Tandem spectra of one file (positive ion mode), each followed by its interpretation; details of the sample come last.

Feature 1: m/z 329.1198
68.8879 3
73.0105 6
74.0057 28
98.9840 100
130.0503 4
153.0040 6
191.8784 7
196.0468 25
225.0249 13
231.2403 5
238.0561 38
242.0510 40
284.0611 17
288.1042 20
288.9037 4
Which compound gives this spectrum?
Formula: undetermined. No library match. Observed at 4.9 min.

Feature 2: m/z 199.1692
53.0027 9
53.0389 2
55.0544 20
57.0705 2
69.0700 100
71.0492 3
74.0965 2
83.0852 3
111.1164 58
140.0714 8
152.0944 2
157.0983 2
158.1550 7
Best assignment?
Small ions: 111.1164 C8H15+, 69.0700 C5H9+, 55.0544 C4H7+. Formula: undetermined. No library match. Observed at 5.0 min.

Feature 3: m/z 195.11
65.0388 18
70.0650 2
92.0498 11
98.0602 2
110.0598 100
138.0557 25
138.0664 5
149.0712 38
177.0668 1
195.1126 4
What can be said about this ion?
Formula: undetermined. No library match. Observed at 5.0 min.

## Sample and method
Source: Homo sapiens
Acquired on: Q Exactive
Preparation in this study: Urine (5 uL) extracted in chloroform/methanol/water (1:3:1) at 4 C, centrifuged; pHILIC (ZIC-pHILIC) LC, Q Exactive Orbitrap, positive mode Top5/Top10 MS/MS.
Run details: material: urine; method: pHILIC, Q Exactive, positive mode MS/MS; extract: chloroform/methanol/water (1:3:1); smoking: ExSmoker; clinical group: resistant hypertension patients
Project: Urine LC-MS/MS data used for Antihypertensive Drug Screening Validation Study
